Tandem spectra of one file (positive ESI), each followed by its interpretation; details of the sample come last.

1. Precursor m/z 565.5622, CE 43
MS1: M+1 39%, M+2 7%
157.0990;2%|242.0540;2%|281.2935;12% (C18H37N2+)|282.2769;100% (C18H36NO+)|283.2805;5%|308.2924;3%|309.3239;9% (C20H41N2+)|310.3076;94% (C20H40NO+)|311.3122;6%
Annotation?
Likely N-[2-(hexadecanoylamino)ethyl]octadecanamide, CCCCCCCCCCCCCCCCCC(=O)NCCNC(=O)CCCCCCCCCCCCCCC or a close isomer (C36H72N2O2, [M+H]+). Observed at 19.8 min.
Structure candidates for C36H72N2O2 [M+H]+, most likely first: N-[2-(hexadecanoylamino)ethyl]octadecanamide, CCCCCCCCCCCCCCCCCC(=O)NCCNC(=O)CCCCCCCCCCCCCCC 0.72; other 0.28

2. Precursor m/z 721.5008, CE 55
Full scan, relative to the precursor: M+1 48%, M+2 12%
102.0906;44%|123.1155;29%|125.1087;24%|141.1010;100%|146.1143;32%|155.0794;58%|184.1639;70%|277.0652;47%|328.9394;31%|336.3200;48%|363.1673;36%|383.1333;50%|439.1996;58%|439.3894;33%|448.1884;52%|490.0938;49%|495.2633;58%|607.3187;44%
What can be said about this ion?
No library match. No confident formula. By mass alone: 141.1010 C7H13N2O+, 123.1155 C9H15+, 102.0906 C5H12NO+. Observed at 19.9 min.

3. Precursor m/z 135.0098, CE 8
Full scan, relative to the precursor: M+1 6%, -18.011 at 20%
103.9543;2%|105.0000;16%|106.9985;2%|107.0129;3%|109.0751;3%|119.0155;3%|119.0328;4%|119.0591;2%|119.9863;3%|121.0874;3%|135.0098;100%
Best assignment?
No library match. Tentative formulas, best first: C4H7O3S+, score 0.28. Mass differences fit CH2O to 105.0000. Observed at 19.8 min.

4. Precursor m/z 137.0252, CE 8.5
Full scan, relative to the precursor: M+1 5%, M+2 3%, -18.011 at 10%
108.0130;3%|119.0151;68% (C4H7O2S+ loss of H2O)|120.0132;2%|120.9916;8%|125.0910;16%|137.0249;100% (C4H9O3S+ precursor)
What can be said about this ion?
Likely formula C4H8O3S ([M+H]+, ion C4H9O3S+). Observed at 19.8 min.

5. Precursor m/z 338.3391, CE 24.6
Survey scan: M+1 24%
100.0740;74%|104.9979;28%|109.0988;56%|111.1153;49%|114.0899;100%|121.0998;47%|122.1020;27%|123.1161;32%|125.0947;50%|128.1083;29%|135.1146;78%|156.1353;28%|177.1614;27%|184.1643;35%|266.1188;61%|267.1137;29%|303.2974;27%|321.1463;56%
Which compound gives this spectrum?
The ion is C22H44NO+. A better scan would help confirm this. Some main peaks are unassigned, so the spectrum may be mixed. Observed at 19.9 min.

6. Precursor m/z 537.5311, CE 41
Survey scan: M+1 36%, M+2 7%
126.0780;2%|281.2914;8%|282.2766;100% (C18H36NO+)|283.2803;8%
Identity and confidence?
[M+H]+ of C34H68N2O2; a weak lead is N-[2-(hexadecanoylamino)ethyl]hexadecanamide, CCCCCCCCCCCCCCCC(=O)NCCNC(=O)CCCCCCCCCCCCCCC or something close to it. Likely class: Fatty Acyls. Observed at 19.7 min.
Structure candidates for C34H68N2O2 [M+H]+, most likely first: N-[2-(hexadecanoylamino)ethyl]hexadecanamide, CCCCCCCCCCCCCCCC(=O)NCCNC(=O)CCCCCCCCCCCCCCC 0.67; other 0.33

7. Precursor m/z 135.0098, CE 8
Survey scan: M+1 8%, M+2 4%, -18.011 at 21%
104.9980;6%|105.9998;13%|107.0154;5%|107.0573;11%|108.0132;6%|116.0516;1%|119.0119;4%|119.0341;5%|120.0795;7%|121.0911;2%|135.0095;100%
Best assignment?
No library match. No confident formula. Mass differences fit CO to 107.0154. Observed at 19.9 min.

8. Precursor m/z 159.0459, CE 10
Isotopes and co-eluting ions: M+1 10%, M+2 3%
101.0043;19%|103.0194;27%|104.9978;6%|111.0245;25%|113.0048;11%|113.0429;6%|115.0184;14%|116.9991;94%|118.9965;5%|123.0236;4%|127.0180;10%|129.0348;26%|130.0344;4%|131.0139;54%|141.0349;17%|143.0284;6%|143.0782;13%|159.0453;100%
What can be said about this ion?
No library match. No confident formula. Mass differences fit H2O to 141.0349, C2H4 to 131.0139, CH2O to 129.0348, C3H6 to 116.9991. Observed at 19.9 min.

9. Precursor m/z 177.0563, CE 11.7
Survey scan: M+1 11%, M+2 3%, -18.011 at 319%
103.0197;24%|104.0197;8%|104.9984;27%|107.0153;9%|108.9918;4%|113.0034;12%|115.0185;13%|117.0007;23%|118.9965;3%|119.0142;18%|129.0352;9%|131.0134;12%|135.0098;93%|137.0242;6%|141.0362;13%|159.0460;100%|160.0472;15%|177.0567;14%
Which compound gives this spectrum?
Reads as aluminium adduct ion (AlC5H12NO4+). Observed at 19.8 min.

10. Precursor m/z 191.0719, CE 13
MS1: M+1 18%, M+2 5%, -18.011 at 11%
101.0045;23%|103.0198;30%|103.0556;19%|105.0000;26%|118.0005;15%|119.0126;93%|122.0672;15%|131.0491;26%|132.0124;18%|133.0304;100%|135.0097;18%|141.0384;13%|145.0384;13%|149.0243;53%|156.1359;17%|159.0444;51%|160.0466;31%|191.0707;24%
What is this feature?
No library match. No confident formula. Mass differences fit C3H6 to 149.0243, C4H8 to 135.0097. Observed at 19.8 min.

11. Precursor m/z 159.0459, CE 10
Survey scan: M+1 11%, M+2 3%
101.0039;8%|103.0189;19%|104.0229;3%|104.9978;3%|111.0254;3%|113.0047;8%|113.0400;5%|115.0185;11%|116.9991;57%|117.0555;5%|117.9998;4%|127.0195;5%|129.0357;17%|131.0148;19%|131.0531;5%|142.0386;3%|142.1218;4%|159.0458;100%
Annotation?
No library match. No confident formula. Mass differences fit C2H4 to 131.0148, CH2O to 129.0357, C3H6 to 116.9991, C2H6O to 113.0047. Observed at 19.7 min.

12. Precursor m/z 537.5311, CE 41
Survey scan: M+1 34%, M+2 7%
281.2929;12% (C18H37N2+)|282.2772;100% (C18H36NO+)|283.2801;10%
What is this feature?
[M+H]+ of C34H68N2O2; a weak lead is N-[2-(hexadecanoylamino)ethyl]hexadecanamide, CCCCCCCCCCCCCCCC(=O)NCCNC(=O)CCCCCCCCCCCCCCC or something close to it. Likely class: Fatty Acyls. Observed at 19.9 min.
Structure candidates for C34H68N2O2 [M+H]+, most likely first: N-[2-(hexadecanoylamino)ethyl]hexadecanamide, CCCCCCCCCCCCCCCC(=O)NCCNC(=O)CCCCCCCCCCCCCCC 0.67; 2-hexyl-N-[2-(2-hexyldecanoylamino)ethyl]decanamide, CCCCCCCCC(CCCCCC)C(=O)NCCNC(=O)C(CCCCCC)CCCCCCCC 0.03; other 0.30

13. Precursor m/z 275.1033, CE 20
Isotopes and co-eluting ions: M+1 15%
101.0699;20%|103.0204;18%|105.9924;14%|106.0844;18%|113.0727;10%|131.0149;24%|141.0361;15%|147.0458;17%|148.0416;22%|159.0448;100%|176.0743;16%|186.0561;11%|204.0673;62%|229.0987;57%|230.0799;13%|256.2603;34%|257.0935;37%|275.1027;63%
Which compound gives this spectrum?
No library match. No confident formula. Mass differences fit H2O to 257.0935, CH2O2 to 229.0987. By mass alone: 101.0699 C4H9N2O+. Observed at 19.9 min.

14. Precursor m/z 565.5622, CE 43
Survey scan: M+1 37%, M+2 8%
114.0867;3%|169.0967;3%|226.1391;2%|266.1020;2%|281.2930;8% (C18H37N2+)|282.2766;100% (C18H36NO+)|283.2824;6%|309.3239;8% (C20H41N2+)|310.3073;93% (C20H40NO+)|311.3065;5%
Best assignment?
Likely N-[2-(hexadecanoylamino)ethyl]octadecanamide, CCCCCCCCCCCCCCCCCC(=O)NCCNC(=O)CCCCCCCCCCCCCCC or a close isomer (C36H72N2O2, [M+H]+). Observed at 19.9 min.
Structure candidates for C36H72N2O2 [M+H]+, most likely first: N-[2-(hexadecanoylamino)ethyl]octadecanamide, CCCCCCCCCCCCCCCCCC(=O)NCCNC(=O)CCCCCCCCCCCCCCC 0.72; other 0.28

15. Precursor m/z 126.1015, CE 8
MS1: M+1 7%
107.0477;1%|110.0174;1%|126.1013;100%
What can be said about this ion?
Ion formula probably C6H12N3+. A better scan would help confirm this. Observed at 19.8 min.

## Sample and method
Organism: Homo sapiens
Acquired on: Agilent 6550 QTOF
Method: HILIC positive mode
Material: follicular fluid
Run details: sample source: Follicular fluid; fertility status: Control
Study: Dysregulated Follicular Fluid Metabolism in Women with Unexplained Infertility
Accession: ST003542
